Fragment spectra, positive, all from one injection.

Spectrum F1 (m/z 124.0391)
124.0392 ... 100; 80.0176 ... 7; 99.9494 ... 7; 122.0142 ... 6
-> Ion formula probably C6H6NO2+. tR 174 s.

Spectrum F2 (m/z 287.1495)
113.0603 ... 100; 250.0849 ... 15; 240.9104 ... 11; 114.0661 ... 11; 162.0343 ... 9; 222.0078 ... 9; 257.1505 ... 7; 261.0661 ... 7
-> Ion formula probably C14H23O6+. Another ion of the same compound would help confirm this. tR 180 s.
Peak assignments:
- 113.0603 C6H9O2+

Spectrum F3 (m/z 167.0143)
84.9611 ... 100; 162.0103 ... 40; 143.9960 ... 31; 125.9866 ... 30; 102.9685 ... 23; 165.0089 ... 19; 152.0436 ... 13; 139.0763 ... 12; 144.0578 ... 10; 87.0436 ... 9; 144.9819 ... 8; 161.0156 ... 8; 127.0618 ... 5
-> Probably not a sample metabolite as such: manganese adduct ion, MnC6H10NO+. tR 220 s.

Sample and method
Organism: Mus musculus
Mass spectrometer: Bruker impact HD (Q-TOF)
Preparation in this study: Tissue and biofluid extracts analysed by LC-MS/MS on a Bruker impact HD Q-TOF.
Treatment: saline (vehicle control)
Time: embryonic day 17.5
Material: serum
Title: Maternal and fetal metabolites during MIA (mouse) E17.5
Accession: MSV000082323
